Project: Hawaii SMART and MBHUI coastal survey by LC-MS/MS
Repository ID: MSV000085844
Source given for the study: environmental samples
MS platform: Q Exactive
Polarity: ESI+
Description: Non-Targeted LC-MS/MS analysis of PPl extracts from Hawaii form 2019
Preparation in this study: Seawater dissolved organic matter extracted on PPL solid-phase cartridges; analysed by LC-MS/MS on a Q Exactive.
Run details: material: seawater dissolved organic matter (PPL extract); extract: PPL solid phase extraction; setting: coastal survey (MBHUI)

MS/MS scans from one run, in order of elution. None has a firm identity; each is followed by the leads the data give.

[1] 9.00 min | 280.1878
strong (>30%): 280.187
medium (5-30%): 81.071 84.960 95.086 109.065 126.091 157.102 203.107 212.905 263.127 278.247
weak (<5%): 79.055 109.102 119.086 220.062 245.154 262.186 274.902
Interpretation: Composition C14H27NNaO3+; not identified further. Another ion of the same compound would help confirm this.

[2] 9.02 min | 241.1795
strong (>30%): 95.086 [C7H11+] 121.101 [C9H13+] 131.086 [C10H11+] 147.117 [C11H15+ (loss of C3H10O3)] 187.148 [C14H19+ (loss of 3 H2O)] 223.169 [C14H23O2+ (loss of H2O)]
medium (5-30%): 79.055 [C6H7+] 81.070 [C6H9+] 91.055 [C7H7+] 93.070 [C7H9+] 97.065 [C6H9O+] 105.070 [C8H9+] 107.086 [C8H11+] 109.102 [C8H13+] 119.086 [C9H11+] 135.117 [C10H15+] 145.101 [C11H13+ (loss of C3H12O3)] 205.159 [C14H21O+ (loss of 2 H2O)]
Interpretation: Tentatively the lipid FA 14:2;O (C14H24O3, [M+H]+). (p = 0.51)

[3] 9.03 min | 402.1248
strong (>30%): 210.019 273.046 [C11H14ClN2O2S+]
medium (5-30%): 128.071 [C6H10NO2+] 173.002 [C5H5N2O3S+] 187.018 208.003 211.054 [C9H11N2O2S+] 237.071 402.126 [C17H25ClN3O4S+ (precursor)]
weak (<5%): 84.081 93.070 105.070 [C8H9+] 107.086 109.102 144.065 209.039 291.057 [C11H16ClN2O3S+] 340.358
Interpretation: Best ion formula, uncertain: C17H25ClN3O4S+. (p = 0.69)

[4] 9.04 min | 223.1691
strong (>30%): 95.086 [C7H11+] 97.065 [C6H9O+] 121.101 [C9H13+] 147.117 [C11H15+ (loss of C3H8O2)] 149.023 187.148 [C14H19+ (loss of 2 H2O)] 223.169 [C14H23O2+ (precursor)]
medium (5-30%): 79.055 [C6H7+] 81.070 [C6H9+] 93.070 [C7H9+] 105.070 [C8H9+] 107.086 [C8H11+] 109.101 [C8H13+] 119.086 [C9H11+] 131.086 145.101 [C11H13+ (loss of C3H10O2)] 177.055 205.159 [C14H21O+ (loss of H2O)]
Interpretation: Composition C14H23O2+; not identified further. (p = 0.96)

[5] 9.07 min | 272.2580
strong (>30%): 254.212 272.259 [C16H34NO2+ (precursor)]
medium (5-30%): 81.071 [C6H9+] 84.960 95.086 [C7H11+] 104.071 [C4H10NO2+] 109.102 [C8H13+] 121.101 [C9H13+] 135.117 [C10H15+] 192.910 208.206 [C14H26N+ (loss of C2H8O2)] 236.201 254.248 [C16H32NO+ (loss of H2O)]
weak (<5%): 100.076 [C5H10NO+] 191.180 [C14H23+ (loss of C2H11NO2)] 220.906 237.184 248.901
Interpretation: Composition C16H34NO2+; not identified further. (p = 0.98)

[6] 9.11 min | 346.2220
strong (>30%): 91.055 [C7H7+] 254.248
medium (5-30%): 95.086 [C7H11+] 107.086 [C8H11+] 109.101 [C8H13+] 113.060 [C6H9O2+] 119.086 [C9H11+] 121.101 [C9H13+] 133.102 [C10H13+] 147.117 [C11H15+] 149.096 [C10H13O+] 155.107 [C9H15O2+] 172.133 [C9H18NO2+] 173.117 [C9H17O3+] 247.133 [C15H19O3+ (loss of C2H13NO3)] 275.201 279.161 [C16H23O4+ (loss of CH9NO2)] 293.211
Interpretation: Best ion formula, uncertain: C17H32NO6+. This scan alone may not settle the call. (p = 0.71)

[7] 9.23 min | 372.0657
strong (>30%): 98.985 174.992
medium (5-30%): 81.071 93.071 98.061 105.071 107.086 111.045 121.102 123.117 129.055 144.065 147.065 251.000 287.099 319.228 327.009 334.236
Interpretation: Small ions: 144.065 C6H10NO3+, 129.055 C6H9O3+, 123.117 C9H15+, 121.102 C9H13+, 111.045 C6H7O2+, 107.086 C8H11+, 105.071 C8H9+, 98.061 C5H8NO+, 93.071 C7H9+, 81.071 C6H9+. No confident formula. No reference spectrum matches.

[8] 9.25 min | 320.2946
strong (>30%): 91.055 [C7H7+] 320.295 [C21H38NO+ (precursor)]
medium (5-30%): 113.060
weak (<5%): 83.086 95.086 [C7H11+] 109.101 114.063 115.065 115.075 136.111 143.068 185.117 207.040 208.043 212.237 [C14H30N+] 213.149 228.231 243.216
Interpretation: Tentatively benzyl-(2-hydroxydodecyl)-dimethylazanium, CCCCCCCCCCC(O)C[N+](C)(C)Cc1ccccc1 or a related isomer (C21H38NO, [M]+). Likely class: Benzene and substituted derivatives. (p = 0.62).
Possible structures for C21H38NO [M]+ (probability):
0.62 benzyl-(2-hydroxydodecyl)-dimethylazanium, CCCCCCCCCCC(O)C[N+](C)(C)Cc1ccccc1
0.38 something else

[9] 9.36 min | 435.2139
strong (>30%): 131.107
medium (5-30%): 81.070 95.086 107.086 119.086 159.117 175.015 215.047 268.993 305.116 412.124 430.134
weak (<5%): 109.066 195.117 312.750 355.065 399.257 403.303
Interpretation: Small ions: 159.117 C12H15+, 131.107 C7H15O2+, 119.086 C9H11+, 107.086 C8H11+, 95.086 C7H11+, 81.070 C6H9+. Candidate ion formulas, none certain: C25H32NaO5+ 0.29. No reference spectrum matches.

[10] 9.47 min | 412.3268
strong (>30%): 89.060 [C4H9O2+] 133.086 [C6H13O3+] 283.175 [C12H27O7+]
medium (5-30%): 119.086 [C9H11+] 121.102 [C9H13+] 137.096 [C9H13O+] 145.101 [C11H13+] 147.117 [C11H15+] 163.112 [C11H15O+] 177.112 [C8H17O4+] 181.122 [C11H17O2+] 195.122 213.164 [C16H21+] 239.146 271.206 299.200 395.301 [C20H43O7+ (loss of NH3)]
weak (<5%): 93.070 [C7H9+]
Interpretation: Tentatively CCCCCCCCOCCOCCOCCOCCOCCOCCO or a related isomer (C20H42O7, [M+NH4]+). Likely class: Organooxygen compounds. (p = 0.50).
Possible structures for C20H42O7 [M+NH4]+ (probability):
0.43 CCCCCCCCOCCOCCOCCOCCOCCOCCO
0.03 CCCCC(CC)COCCOCCOCCOCCOCCOCCO
0.54 something else

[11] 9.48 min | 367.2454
strong (>30%): 367.246 [C19H36NaO5+ (precursor)]
weak (<5%): 81.070 [C6H9+] 93.070 [C7H9+] 95.086 [C7H11+] 105.070 [C8H9+] 107.086 [C8H11+] 109.102 [C8H13+] 119.086 [C9H11+] 121.101 [C9H13+] 133.101 [C10H13+] 135.117 [C10H15+] 145.101 [C11H13+] 151.112 [C10H15O+] 156.175 157.100 179.107 [C11H15O2+] 183.186 349.320
Interpretation: Best ion formula, uncertain: C19H36NaO5+. (p = 0.78).
Possible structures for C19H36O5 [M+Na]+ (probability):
0.15 bempedoic acid, CC(C)(CCCCCC(O)CCCCCC(C)(C)C(=O)O)C(=O)O
0.85 something else

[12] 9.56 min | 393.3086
strong (>30%): 126.053 [C4H9NNaO2+] 268.263 [C17H34NO+] 290.245 [C17H33NNaO+] 335.303 [C19H40N2NaO+ (loss of C2H2O2)] 376.259 393.308 [C21H42N2NaO3+ (precursor)]
medium (5-30%): 302.186
weak (<5%): 81.070 95.086 209.129 292.202 293.185 [C14H26N2NaO3+]
Interpretation: Best ion formula, uncertain: C21H42N2NaO3+. This scan alone may not settle the call. (p = 0.69)

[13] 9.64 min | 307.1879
strong (>30%): 307.189 [C16H28NaO4+ (precursor)]
medium (5-30%): 89.060 133.086 177.128 [C12H17O+] 178.131 195.123 289.180
weak (<5%): 81.070 [C6H9+] 85.065 [C5H9O+] 95.086 [C7H11+] 107.086 [C8H11+] 109.101 [C8H13+] 119.086 [C9H11+] 121.101 [C9H13+] 130.159 145.101 [C11H13+] 271.206 289.216
Interpretation: Best ion formula, uncertain: C16H28NaO4+. (p = 0.52)

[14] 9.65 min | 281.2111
strong (>30%): 81.071 [C6H9+] 93.070 [C7H9+] 95.086 [C7H11+] 107.086 [C8H11+] 109.102 [C8H13+] 121.101 [C9H13+] 211.112 253.216 [C16H29O2+ (loss of CO)] 263.202 [C17H27O2+ (loss of H2O)] 281.212 [C17H29O3+ (precursor)]
medium (5-30%): 83.086 [C6H11+] 123.117 [C9H15+] 133.101 [C10H13+] 135.117 [C10H15+] 147.117 [C11H15+] 161.133 [C12H17+] 221.133 223.112
Interpretation: Composition C17H29O3+; not identified further. (p = 1.00)

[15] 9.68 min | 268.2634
strong (>30%): 268.263 [C17H34NO+ (precursor)]
medium (5-30%): 81.070 [C6H9+] 95.086 [C7H11+] 109.101 [C8H13+] 250.189
weak (<5%): 83.086 [C6H11+] 93.070 [C7H9+] 94.074 97.102 [C7H13+] 107.086 [C8H11+] 121.102 [C9H13+] 122.105 123.117 [C9H15+] 134.105 135.117 [C10H15+] 147.117 [C11H15+] 148.120 204.183
Interpretation: Best ion formula, uncertain: C17H34NO+. (p = 0.82)

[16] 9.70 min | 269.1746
strong (>30%): 195.138 [C12H19O2+ (loss of C3H6O2)] 251.201
medium (5-30%): 81.071 [C6H9+] 95.086 [C7H11+] 107.086 [C8H11+] 109.102 [C8H13+] 121.101 [C9H13+] 133.101 [C10H13+] 135.081 [C9H11O+] 137.096 [C9H13O+] 139.075 [C8H11O2+] 149.133 [C11H17+] 151.148 [C11H19+] 167.143 [C11H19O+] 175.148 [C13H19+ (loss of C2H6O4)] 193.159 [C13H21O+ (loss of C2H4O3)] 215.180 269.175 [C15H25O4+ (precursor)]
Interpretation: Likely formula C15H24O4 ([M+H]+, ion C15H25O4+). (p = 0.89)

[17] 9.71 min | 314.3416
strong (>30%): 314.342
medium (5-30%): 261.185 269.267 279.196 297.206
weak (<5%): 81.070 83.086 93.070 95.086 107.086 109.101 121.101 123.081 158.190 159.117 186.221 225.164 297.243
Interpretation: Composition C20H44NO+; not identified further. This scan alone may not settle the call.

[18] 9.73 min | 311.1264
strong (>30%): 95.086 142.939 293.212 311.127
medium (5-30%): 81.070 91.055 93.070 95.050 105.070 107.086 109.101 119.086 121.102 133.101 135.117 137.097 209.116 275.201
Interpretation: Small ions: 137.097 C9H13O+, 135.117 C10H15+, 133.101 C10H13+, 121.102 C9H13+, 119.086 C9H11+, 109.101 C8H13+, 107.086 C8H11+, 105.070 C8H9+, 95.086 C7H11+, 95.050 C6H7O+, 93.070 C7H9+, 91.055 C7H7+, 81.070 C6H9+. No confident formula. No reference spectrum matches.

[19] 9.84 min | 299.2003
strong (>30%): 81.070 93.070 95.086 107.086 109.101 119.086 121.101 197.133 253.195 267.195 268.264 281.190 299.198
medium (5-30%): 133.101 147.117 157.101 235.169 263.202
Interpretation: Neutral losses: H2O to 281.190, CH2O2 to 253.195. Small ions: 157.101 C12H13+, 147.117 C11H15+, 133.101 C10H13+, 121.101 C9H13+, 119.086 C9H11+, 109.101 C8H13+, 107.086 C8H11+, 95.086 C7H11+, 93.070 C7H9+, 81.070 C6H9+. No confident formula. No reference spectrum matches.

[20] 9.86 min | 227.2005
strong (>30%): 95.086 [C7H11+] 109.102 [C8H13+] 227.200 [C14H27O2+ (precursor)]
medium (5-30%): 79.055 [C6H7+] 81.070 [C6H9+] 83.086 [C6H11+] 93.070 [C7H9+] 97.102 [C7H13+] 107.086 [C8H11+] 121.101 [C9H13+] 123.117 [C9H15+] 135.117 149.132 [C11H17+ (loss of C3H10O2)] 191.179 [C14H23+ (loss of 2 H2O)]
weak (<5%): 85.065 [C5H9O+] 113.096 [C7H13O+] 127.112 [C8H15O+] 151.148 [C11H19+ (loss of C3H8O2)]
Interpretation: Likely formula C14H26O2 ([M+H]+, ion C14H27O2+). (p = 0.90).
Possible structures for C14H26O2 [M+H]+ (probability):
0.26 14-hydroxytetradec-9-en-2-one, CC(=O)CCCCCCC=CCCCCO
0.74 something else

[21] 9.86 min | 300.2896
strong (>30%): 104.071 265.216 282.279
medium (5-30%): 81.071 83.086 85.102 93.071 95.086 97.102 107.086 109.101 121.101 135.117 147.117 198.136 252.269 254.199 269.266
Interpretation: Neutral losses: H2O to 282.279. Small ions: 104.071 C4H10NO2+, 97.102 C7H13+, 95.086 C7H11+, 93.071 C7H9+, 85.102 C6H13+, 83.086 C6H11+, 81.071 C6H9+. No confident formula. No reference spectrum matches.

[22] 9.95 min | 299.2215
strong (>30%): 81.070 [C6H9+] 83.086 [C6H11+] 93.070 [C7H9+] 95.086 [C7H11+] 107.086 [C8H11+] 121.101 [C9H13+] 133.101 [C10H13+] 135.117 [C10H15+] 147.117 [C11H15+] 197.133 [C15H17+] 253.195 263.201 [C17H27O2+ (loss of 2 H2O)] 281.190 299.223 [C17H31O4+ (precursor)]
medium (5-30%): 109.102 [C8H13+] 119.086 [C9H11+] 145.101 [C11H13+] 161.132 [C12H17+]
Interpretation: Composition C17H31O4+; not identified further. (p = 1.00)

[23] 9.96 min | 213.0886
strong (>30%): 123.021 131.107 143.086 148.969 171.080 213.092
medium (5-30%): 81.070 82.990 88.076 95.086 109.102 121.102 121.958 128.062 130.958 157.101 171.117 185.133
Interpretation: Small ions: 157.101 C12H13+, 143.086 C11H11+, 131.107 C7H15O2+, 121.102 C9H13+, 109.102 C8H13+, 95.086 C7H11+, 88.076 C4H10NO+, 81.070 C6H9+. No confident formula. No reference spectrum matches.

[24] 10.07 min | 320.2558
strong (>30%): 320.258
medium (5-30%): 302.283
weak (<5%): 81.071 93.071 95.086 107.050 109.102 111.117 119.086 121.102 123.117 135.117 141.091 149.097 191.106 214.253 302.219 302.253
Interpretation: Small ions: 123.117 C9H15+, 119.086 C9H11+, 111.117 C8H15+, 109.102 C8H13+, 107.050 C7H7O+, 95.086 C7H11+, 93.071 C7H9+, 81.071 C6H9+. No confident formula. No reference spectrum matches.

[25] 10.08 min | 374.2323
strong (>30%): 164.107 [C10H14NO+]
medium (5-30%): 190.086 [C11H12NO2+] 255.232 346.238 [C21H32NO3+ (loss of CO)]
weak (<5%): 91.055 [C7H7+] 121.065 127.112 149.084 162.091 196.170 282.279
Interpretation: Best ion formula, uncertain: C22H32NO4+. (p = 0.53)
